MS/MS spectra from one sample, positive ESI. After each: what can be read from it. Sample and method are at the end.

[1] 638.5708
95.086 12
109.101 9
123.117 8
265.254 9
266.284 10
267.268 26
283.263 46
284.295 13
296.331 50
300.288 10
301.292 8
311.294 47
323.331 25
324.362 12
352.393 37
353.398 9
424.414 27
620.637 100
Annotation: Ion formula C39H76NO5+; adduct and structure open. It comes off at 3719 s.
Peaks:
- 95.086: C7H11+
- 109.101: C8H13+
- 123.117: C9H15+
- 265.254: C18H33O+
- 266.284: C18H36N+
- 267.268: C18H35O+
- 283.263: C18H35O2+
- 284.295: C18H38NO+
- 296.331: C20H42N+
- 300.288: C18H38NO2+
- 311.294: C20H39O2+
- 323.331: C22H43O+
- 324.362: C22H46N+
- 352.393: C24H50N+
- 424.414: C27H54NO2+

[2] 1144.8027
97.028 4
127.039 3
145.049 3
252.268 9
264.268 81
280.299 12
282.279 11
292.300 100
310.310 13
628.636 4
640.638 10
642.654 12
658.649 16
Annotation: Ion formula probably C62H114NO17+. It comes off at 3721 s.
Peaks:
- 97.028: C5H5O2+
- 252.268: C17H34N+
- 264.268: C18H34N+
- 280.299: C19H38N+
- 282.279: C18H36NO+
- 292.300: C20H38N+
- 310.310: C20H40NO+
- 640.638: C44H82NO+
- 642.654: C44H84NO+
- 658.649: C44H84NO2+

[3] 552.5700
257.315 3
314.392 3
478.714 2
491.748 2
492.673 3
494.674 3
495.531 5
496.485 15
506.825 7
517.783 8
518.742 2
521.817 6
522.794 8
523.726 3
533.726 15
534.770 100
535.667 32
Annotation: Ion formula C36H74NO2+; adduct and structure open. This scan alone may not settle the call. It comes off at 3762 s.

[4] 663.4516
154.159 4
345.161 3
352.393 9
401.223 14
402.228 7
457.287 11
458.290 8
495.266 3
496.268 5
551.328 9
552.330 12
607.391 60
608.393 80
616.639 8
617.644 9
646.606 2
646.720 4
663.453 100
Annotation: Ion formula C42H64O4P+; adduct and structure open. This scan alone may not settle the call. It comes off at 3752 s.

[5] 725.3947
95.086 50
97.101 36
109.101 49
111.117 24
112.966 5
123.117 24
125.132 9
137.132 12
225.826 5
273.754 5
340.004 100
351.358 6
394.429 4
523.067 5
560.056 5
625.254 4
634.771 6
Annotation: Small ions: 137.132 C10H17+, 125.132 C9H17+, 123.117 C9H15+, 111.117 C8H15+, 109.101 C8H13+, 97.101 C7H13+, 95.086 C7H11+. It comes off at 3763 s.

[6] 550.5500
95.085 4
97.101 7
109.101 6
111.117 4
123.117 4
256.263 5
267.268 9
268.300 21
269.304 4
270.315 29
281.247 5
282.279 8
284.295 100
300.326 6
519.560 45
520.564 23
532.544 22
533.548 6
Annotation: Small ions: 109.101 C8H13+, 97.101 C7H13+. It comes off at 3767 s.

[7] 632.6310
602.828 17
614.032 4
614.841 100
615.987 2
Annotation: Ion formula C42H82NO2+; adduct and structure open. This scan alone may not settle the call. Some main peaks are unassigned, so the spectrum may be mixed. It comes off at 3736 s.

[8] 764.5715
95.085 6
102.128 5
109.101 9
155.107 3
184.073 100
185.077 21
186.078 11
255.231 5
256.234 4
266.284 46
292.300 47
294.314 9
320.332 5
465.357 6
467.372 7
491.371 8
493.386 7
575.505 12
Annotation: Small ions: 109.101 C8H13+, 95.085 C7H11+. It comes off at 3732 s.

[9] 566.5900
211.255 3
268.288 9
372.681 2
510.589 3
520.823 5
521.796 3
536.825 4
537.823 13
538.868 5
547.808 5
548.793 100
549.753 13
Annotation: Ion formula probably C37H76NO2+. This scan alone may not settle the call. It comes off at 3717 s.

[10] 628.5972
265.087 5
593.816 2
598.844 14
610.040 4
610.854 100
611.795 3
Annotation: Reads as inorganic or metal-containing ion. This scan alone may not settle the call. It comes off at 3760 s.

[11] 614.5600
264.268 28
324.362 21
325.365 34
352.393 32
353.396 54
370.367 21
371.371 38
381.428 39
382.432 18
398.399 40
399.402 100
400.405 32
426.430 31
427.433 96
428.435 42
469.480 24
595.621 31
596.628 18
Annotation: Ion formula probably C37H74NO5+. What was isolated is the M+2 isotope of that ion. It comes off at 3711 s.

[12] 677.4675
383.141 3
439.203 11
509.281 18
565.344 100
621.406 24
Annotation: Ion formula probably C43H66O4P+. It comes off at 3729 s.
Peaks:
- 439.203: C26H32O4P+
- 509.281: C31H42O4P+
- 565.344: C35H50O4P+
- 621.406: C39H58O4P+

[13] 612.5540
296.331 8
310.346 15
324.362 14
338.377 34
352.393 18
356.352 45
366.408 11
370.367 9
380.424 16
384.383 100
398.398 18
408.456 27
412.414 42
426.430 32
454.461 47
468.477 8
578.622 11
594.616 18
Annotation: Ion formula probably C37H74NO5+. It comes off at 3735 s.
Peaks:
- 296.331: C20H42N+
- 310.346: C21H44N+
- 324.362: C22H46N+
- 338.377: C23H48N+
- 352.393: C24H50N+
- 356.352: C22H46NO2+
- 366.408: C25H52N+
- 370.367: C23H48NO2+
- 380.424: C26H54N+
- 384.383: C24H50NO2+
- 398.398: C25H52NO2+
- 408.456: C28H58N+
- 412.414: C26H54NO2+
- 426.430: C27H56NO2+
- 454.461: C29H60NO2+
- 468.477: C30H62NO2+

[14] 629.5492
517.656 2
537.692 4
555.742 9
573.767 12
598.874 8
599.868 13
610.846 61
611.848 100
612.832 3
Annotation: Reads as inorganic or metal-containing ion. This scan alone may not settle the call. It comes off at 3759 s.

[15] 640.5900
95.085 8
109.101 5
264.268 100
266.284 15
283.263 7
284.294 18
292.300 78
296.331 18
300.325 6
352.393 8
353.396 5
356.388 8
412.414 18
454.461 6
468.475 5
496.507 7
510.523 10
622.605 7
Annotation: Tentatively the lipid Cer 39:1;O4 (C39H77NO5, [M+H]+). It comes off at 3723 s.
Peaks:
- 95.085: C7H11+
- 109.101: C8H13+
- 264.268: C18H34N+
- 266.284: C18H36N+
- 283.263: C18H35O2+
- 284.294: C18H38NO+
- 292.300: C20H38N+
- 296.331: C20H42N+
- 300.325: C19H42NO+
- 352.393: C24H50N+
- 356.388: C23H50NO+
- 412.414: C26H54NO2+
- 454.461: C29H60NO2+
- 468.475: C30H62NO2+
- 496.507: C32H66NO2+
- 510.523: C33H68NO2+

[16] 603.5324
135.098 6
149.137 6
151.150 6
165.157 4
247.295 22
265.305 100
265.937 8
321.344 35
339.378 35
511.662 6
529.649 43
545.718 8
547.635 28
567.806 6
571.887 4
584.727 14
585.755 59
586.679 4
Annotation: Ion formula probably C39H71O4+. It comes off at 3722 s.

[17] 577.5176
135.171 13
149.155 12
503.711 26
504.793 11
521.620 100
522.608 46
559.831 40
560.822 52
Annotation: Ion formula C37H69O4+; adduct and structure open. This scan alone may not settle the call. It comes off at 3708 s.

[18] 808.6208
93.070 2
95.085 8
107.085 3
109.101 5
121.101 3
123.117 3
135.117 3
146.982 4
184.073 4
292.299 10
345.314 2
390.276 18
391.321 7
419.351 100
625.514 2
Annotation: Ion formula probably C47H87NO7P+. It comes off at 3745 s.
Peaks:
- 95.085: C7H11+
- 109.101: C8H13+
- 292.299: C20H38N+
- 390.276: C20H41NO4P+
- 391.321: C25H43O3+
- 419.351: C27H47O3+

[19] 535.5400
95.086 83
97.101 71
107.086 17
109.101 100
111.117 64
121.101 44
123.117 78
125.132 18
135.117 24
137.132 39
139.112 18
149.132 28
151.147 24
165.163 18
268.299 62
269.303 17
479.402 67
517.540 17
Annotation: Ion formula probably C36H71O2+. This ion alone may not settle the call. It comes off at 3771 s.
Peaks:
- 95.086: C7H11+
- 97.101: C7H13+
- 107.086: C8H11+
- 109.101: C8H13+
- 111.117: C8H15+
- 121.101: C9H13+
- 123.117: C9H15+
- 125.132: C9H17+
- 135.117: C10H15+
- 137.132: C10H17+
- 139.112: C9H15O+
- 149.132: C11H17+
- 151.147: C11H19+
- 165.163: C12H21+

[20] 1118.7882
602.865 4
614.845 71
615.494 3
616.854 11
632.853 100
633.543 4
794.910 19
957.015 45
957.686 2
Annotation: Ion formula C60H112NO17+; adduct and structure open. This scan alone may not settle the call. Some main peaks are unassigned, so the spectrum may be mixed. It comes off at 3729 s.

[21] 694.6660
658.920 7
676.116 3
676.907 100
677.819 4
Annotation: Ion formula C44H88NO4+; adduct and structure open. This scan alone may not settle the call. Some main peaks are unassigned, so the spectrum may be mixed. It comes off at 3774 s.

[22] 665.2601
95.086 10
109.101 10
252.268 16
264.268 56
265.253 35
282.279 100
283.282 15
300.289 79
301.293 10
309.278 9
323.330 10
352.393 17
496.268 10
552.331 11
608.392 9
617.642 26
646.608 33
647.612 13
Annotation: Small ions: 109.101 C8H13+, 95.086 C7H11+. It comes off at 3736 s.

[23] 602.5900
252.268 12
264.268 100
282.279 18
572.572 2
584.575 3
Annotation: Tentatively the lipid Cer 40:2;O2 (C40H77NO3, [M+H-H2O]+). It comes off at 3732 s.
Peaks:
- 252.268: C17H34N+
- 264.268: C18H34N+
- 282.279: C18H36NO+

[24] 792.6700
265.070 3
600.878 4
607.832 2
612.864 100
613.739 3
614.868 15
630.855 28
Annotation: Ion formula C48H90NO7+; adduct and structure open. This scan alone may not settle the call. Some main peaks are unassigned, so the spectrum may be mixed. It comes off at 3711 s.

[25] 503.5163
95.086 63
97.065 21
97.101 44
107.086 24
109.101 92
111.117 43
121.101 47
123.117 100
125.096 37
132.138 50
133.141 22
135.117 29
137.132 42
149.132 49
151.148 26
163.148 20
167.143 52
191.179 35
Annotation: Small ions: 163.148 C12H19+, 151.148 C11H19+, 149.132 C11H17+, 137.132 C10H17+, 135.117 C10H15+, 132.138 C7H18NO+, 123.117 C9H15+, 121.101 C9H13+, 111.117 C8H15+, 109.101 C8H13+, 107.086 C8H11+, 97.101 C7H13+, 95.086 C7H11+. It comes off at 3753 s.

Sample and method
Sample origin: Homo sapiens
Mass spectrometer: LTQ Orbitrap Velos
Sample: material: primary human airway epithelial cells; treatment: icMERS-CoV infection; method: lipidomics LC-MS/MS positive mode, HSS T3 column, LTQ Orbitrap Velos; time: 36 h
Study: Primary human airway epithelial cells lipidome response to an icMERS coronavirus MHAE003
